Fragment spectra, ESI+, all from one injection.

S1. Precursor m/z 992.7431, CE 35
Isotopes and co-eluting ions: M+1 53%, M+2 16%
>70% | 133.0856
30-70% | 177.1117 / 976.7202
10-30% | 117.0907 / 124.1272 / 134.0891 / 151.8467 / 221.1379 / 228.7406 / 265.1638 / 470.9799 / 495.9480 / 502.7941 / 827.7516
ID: Tentatively CCCCCCCCCCCCCCCCCCOCCOCCOCCOCCOCCOCCOCCOCCOCCOCCOCCOCCOCCOCCOCCOCCO or a related isomer (C50H102O17, [M+NH4]+). RT = 14.7 min.
Possible structures for C50H102O17 [M+NH4]+ (probability): CCCCCCCCCCCCCCCCCCOCCOCCOCCOCCOCCOCCOCCOCCOCCOCCOCCOCCOCCOCCOCCOCCO 25%; CC(C)CCCCCCCCCCCCCCCOCCOCCOCCOCCOCCOCCOCCOCCOCCOCCOCCOCCOCCOCCOCCOCCO 5%; CCCCCCCCCCCCCCCCCCCOCC(CO)OCCOCCOCCOCCOCCOCCOCCOCCOCCOCCOCCOCCOCCOCCO (in silico) 3%; other 67%
Annotated peaks: 117.0907 C6H13O2+; 221.1379 C10H21O5+; 265.1638 C12H25O6+

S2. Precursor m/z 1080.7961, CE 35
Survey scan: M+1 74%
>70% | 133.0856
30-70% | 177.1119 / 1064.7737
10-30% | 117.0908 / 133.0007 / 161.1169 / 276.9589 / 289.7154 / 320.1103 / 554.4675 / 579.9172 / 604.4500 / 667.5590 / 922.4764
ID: Tentatively CCCCCCCCCCCCCCCCCCOCCOCCOCCOCCOCCOCCOCCOCCOCCOCCOCCOCCOCCOCCOCCOCCOCCOCCO or a related isomer (C54H110O19, [M+NH4]+). This scan alone may not settle the call. RT = 15.0 min.
Possible structures for C54H110O19 [M+NH4]+ (probability): CCCCCCCCCCCCCCCCCCOCCOCCOCCOCCOCCOCCOCCOCCOCCOCCOCCOCCOCCOCCOCCOCCOCCOCCO 36%; other 64%
Annotated peaks: 117.0908 C6H13O2+; 161.1169 C8H17O3+; 320.1103 C13H20O9+•

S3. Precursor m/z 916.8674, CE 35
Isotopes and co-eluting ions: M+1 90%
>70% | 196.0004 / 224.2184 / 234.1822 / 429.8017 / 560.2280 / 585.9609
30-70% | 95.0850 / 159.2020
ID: Ion formula probably C59H114NO5+. This scan alone may not settle the call. Much of the strong signal is not assigned to this ion. RT = 14.1 min

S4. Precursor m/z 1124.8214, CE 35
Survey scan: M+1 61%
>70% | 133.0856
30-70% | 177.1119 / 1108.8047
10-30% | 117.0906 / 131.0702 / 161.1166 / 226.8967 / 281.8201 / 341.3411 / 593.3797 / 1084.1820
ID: Tentatively CCCCCCCCCCCCCCCCCCOCCOCCOCCOCCOCCOCCOCCOCCOCCOCCOCCOCCOCCOCCOCCOCCOCCOCCOCCO or a related isomer (C56H114O20, [M+NH4]+). RT = 15.0 min.
Possible structures for C56H114O20 [M+NH4]+ (probability): CCCCCCCCCCCCCCCCCCOCCOCCOCCOCCOCCOCCOCCOCCOCCOCCOCCOCCOCCOCCOCCOCCOCCOCCOCCO 33%; other 67%
Annotated peaks: 117.0906 C6H13O2+; 131.0702 C6H11O3+; 161.1166 C8H17O3+; 341.3411 C22H45O2+

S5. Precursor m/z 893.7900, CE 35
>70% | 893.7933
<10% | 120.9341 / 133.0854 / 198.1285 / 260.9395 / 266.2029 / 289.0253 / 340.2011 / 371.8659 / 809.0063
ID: Ion formula probably C57H106NaO5+. Another ion of the same compound would help confirm this. RT = 14.0 min

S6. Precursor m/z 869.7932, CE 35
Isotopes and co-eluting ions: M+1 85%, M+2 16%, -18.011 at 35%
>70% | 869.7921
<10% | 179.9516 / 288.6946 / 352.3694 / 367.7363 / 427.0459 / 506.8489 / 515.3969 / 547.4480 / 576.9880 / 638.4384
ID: The ion is C55H106NaO5+. Another ion of the same compound would help confirm this. RT = 14.1 min

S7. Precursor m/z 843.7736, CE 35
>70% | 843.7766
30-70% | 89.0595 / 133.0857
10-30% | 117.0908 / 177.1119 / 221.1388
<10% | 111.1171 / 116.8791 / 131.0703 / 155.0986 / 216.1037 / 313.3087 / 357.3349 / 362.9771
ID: Ion formula probably C53H104NaO5+. The spectrum may be mixed. RT = 14.1 min.
Annotated peaks: 111.1171 C8H15+; 117.0908 C6H13O2+; 131.0703 C6H11O3+; 313.3087 C20H41O2+; 357.3349 C22H45O3+; 843.7766 C53H104NaO5+ (precursor)

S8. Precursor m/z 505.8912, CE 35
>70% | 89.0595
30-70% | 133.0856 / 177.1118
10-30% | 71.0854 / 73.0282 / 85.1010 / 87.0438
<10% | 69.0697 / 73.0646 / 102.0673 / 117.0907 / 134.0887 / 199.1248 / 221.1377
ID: Small ions: 117.0907 C6H13O2+, 89.0595 C4H9O2+, 87.0438 C4H7O2+, 85.1010 C6H13+, 73.0646 C4H9O+, 73.0282 C3H5O2+, 71.0854 C5H11+, 69.0697 C5H9+. Often a marker: 89.0595 (polyethylene glycol unit); isomers are possible. No formula scored well. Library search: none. The spectrum may be mixed. RT = 15.0 min

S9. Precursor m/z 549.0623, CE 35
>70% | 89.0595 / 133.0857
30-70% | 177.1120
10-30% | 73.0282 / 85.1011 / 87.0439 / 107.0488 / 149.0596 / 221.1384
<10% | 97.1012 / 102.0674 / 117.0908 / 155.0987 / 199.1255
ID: Small ions: 117.0908 C6H13O2+, 107.0488 C7H7O+, 97.1012 C7H13+, 89.0595 C4H9O2+, 87.0439 C4H7O2+, 85.1011 C6H13+, 73.0282 C3H5O2+. Often a marker: 89.0595 (polyethylene glycol unit); isomers are possible. Tentative formulas, best first: C14H23N4O15P2+ (90% of fragment height). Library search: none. The spectrum may be mixed. RT = 14.5 min

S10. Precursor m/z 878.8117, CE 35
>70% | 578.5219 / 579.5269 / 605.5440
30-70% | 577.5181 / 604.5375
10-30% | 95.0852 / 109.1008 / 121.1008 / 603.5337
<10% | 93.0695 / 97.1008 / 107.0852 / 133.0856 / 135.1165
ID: Ion formula probably C55H108NO6+. This scan alone may not settle the call. RT = 14.1 min

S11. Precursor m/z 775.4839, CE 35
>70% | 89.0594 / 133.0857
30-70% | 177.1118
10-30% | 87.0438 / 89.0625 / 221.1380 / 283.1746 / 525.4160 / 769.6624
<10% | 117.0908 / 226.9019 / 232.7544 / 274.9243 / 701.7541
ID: Small ions: 117.0908 C6H13O2+, 89.0594 C4H9O2+, 87.0438 C4H7O2+. Often a marker: 89.0594 (polyethylene glycol unit); isomers are possible. No formula scored well. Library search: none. The spectrum may be mixed. RT = 14.4 min

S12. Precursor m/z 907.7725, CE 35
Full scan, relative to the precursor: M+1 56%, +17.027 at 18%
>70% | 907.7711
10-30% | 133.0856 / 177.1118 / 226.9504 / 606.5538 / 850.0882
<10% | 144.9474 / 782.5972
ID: Ion C57H104NaO6+, likely [M+Na]+ of C57H104O6; structure open. This scan alone may not settle the call. RT = 14.2 min

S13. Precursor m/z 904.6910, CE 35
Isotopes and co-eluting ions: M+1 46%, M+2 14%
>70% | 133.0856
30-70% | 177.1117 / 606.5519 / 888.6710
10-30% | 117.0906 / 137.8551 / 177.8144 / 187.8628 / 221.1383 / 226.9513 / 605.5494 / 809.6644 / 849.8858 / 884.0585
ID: Small ions: 117.0906 C6H13O2+. No formula scored well. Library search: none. RT = 14.7 min

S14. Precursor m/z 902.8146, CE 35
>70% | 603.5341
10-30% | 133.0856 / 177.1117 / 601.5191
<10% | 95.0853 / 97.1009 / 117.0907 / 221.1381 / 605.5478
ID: Ion formula probably C57H108NO6+. The spectrum may be mixed. RT = 14.3 min.
Annotated peaks: 95.0853 C7H11+; 97.1009 C7H13+; 117.0907 C6H13O2+; 601.5191 C39H69O4+; 603.5341 C39H71O4+; 605.5478 C39H73O4+

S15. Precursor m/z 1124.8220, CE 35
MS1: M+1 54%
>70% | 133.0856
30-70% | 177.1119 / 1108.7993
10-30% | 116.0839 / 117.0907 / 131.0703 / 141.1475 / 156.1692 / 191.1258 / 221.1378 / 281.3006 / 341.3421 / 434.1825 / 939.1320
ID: Tentatively CCCCCCCCCCCCCCCCCCOCCOCCOCCOCCOCCOCCOCCOCCOCCOCCOCCOCCOCCOCCOCCOCCOCCOCCOCCO or a related isomer (C56H114O20, [M+NH4]+). RT = 14.6 min.
Possible structures for C56H114O20 [M+NH4]+ (probability): CCCCCCCCCCCCCCCCCCOCCOCCOCCOCCOCCOCCOCCOCCOCCOCCOCCOCCOCCOCCOCCOCCOCCOCCOCCO 33%; other 67%
Annotated peaks: 117.0907 C6H13O2+; 131.0703 C6H11O3+; 221.1378 C10H21O5+; 341.3421 C22H45O2+

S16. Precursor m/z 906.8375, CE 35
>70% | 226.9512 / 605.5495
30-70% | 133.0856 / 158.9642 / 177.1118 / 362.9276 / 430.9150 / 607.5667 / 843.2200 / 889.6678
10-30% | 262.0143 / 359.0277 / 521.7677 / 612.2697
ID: Ion formula probably C57H110NO6+. What was isolated is the M+2 isotope of that ion. RT = 14.2 min

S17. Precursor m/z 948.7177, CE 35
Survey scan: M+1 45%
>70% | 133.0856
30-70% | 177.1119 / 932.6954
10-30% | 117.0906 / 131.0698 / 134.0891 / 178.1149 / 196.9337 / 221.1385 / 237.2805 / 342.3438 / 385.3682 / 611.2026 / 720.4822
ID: Ion C48H102NO16+, likely [M+NH4]+ of C48H98O16; structure open. This scan alone may not settle the call. RT = 14.6 min.
Possible structures for C48H98O16 [M+NH4]+ (probability): CCCCCCCCCCCCCCCCCCOCCOCCOCCOCCOCCOCCOCCOCCOCCOCCOCCOCCOCCOCCOCCO 28%; other 72%
Annotated peaks: 117.0906 C6H13O2+; 131.0698 C6H11O3+; 221.1385 C10H21O5+; 385.3682 C24H49O3+

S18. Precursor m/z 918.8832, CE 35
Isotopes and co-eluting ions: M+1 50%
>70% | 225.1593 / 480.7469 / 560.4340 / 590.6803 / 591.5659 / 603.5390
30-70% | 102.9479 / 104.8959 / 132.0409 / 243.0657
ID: Ion formula probably C59H116NO5+. This scan alone may not settle the call. Much of the strong signal is not assigned to this ion. RT = 14.1 min

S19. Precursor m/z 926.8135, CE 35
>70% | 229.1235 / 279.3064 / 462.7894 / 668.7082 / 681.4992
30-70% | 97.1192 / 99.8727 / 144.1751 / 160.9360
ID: Ion formula probably C59H108NO6+. RT = 14.4 min

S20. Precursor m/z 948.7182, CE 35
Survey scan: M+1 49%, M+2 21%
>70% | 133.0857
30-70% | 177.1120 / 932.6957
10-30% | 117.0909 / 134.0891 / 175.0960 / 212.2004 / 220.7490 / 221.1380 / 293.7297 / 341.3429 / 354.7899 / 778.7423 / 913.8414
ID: Tentatively CCCCCCCCCCCCCCCCCCOCCOCCOCCOCCOCCOCCOCCOCCOCCOCCOCCOCCOCCOCCOCCO or a related isomer (C48H98O16, [M+NH4]+). RT = 14.0 min.
Possible structures for C48H98O16 [M+NH4]+ (probability): CCCCCCCCCCCCCCCCCCOCCOCCOCCOCCOCCOCCOCCOCCOCCOCCOCCOCCOCCOCCOCCO 32%; other 68%
Annotated peaks: 117.0909 C6H13O2+; 175.0960 C8H15O4+; 212.2004 C13H26NO+; 221.1380 C10H21O5+

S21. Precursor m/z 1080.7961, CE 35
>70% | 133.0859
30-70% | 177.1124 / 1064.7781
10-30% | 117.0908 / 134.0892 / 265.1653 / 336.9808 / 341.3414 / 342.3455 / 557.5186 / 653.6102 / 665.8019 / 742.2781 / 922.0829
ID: Ion formula probably C54H114NO19+. This scan alone may not settle the call. RT = 14.5 min

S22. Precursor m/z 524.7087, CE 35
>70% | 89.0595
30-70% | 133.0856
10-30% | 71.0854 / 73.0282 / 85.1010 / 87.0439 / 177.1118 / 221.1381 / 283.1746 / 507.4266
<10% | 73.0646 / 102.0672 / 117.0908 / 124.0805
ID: Small ions: 117.0908 C6H13O2+, 89.0595 C4H9O2+, 87.0439 C4H7O2+, 85.1010 C6H13+, 73.0646 C4H9O+, 73.0282 C3H5O2+, 71.0854 C5H11+. Often a marker: 89.0595 (polyethylene glycol unit); isomers are possible. No formula scored well. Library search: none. The spectrum may be mixed. RT = 14.6 min

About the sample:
Mass spectrometer: Obitrap ID-X Tribrid
Study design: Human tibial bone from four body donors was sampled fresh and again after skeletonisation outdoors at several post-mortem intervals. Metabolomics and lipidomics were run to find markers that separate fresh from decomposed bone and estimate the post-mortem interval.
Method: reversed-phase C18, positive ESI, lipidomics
Run type: pooled QC
Sample: material: Bone
Title: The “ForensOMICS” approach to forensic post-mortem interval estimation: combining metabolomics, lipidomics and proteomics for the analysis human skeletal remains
